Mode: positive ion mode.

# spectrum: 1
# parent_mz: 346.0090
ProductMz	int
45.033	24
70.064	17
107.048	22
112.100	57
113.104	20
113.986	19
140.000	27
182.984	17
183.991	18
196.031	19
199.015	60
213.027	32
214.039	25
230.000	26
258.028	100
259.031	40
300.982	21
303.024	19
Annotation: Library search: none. No formula scored well. By mass alone: 70.064 C4H8N+, 45.033 C2H5O+.

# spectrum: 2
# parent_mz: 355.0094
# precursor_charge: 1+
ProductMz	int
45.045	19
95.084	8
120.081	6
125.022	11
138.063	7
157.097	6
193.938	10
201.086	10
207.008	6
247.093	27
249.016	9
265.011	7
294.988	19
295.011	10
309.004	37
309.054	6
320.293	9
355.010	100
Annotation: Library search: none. No formula scored well. Mass differences fit CH2O2 to 309.004, C2H4O2 to 294.988. By mass alone: 120.081 C8H10N+.

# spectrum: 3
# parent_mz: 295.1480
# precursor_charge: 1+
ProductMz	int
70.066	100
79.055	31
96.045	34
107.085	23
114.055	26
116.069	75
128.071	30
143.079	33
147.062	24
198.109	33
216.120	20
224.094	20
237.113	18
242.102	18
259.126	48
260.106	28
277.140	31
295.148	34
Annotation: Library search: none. No formula scored well. Mass differences fit H2O to 277.140, 2 H2O to 259.126. By mass alone: 116.069 C5H10NO2+, 79.055 C6H7+, 70.066 C4H8N+.

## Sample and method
Species: Homo sapiens
MS platform: 6545 Q-TOF LC/MS
Dataset: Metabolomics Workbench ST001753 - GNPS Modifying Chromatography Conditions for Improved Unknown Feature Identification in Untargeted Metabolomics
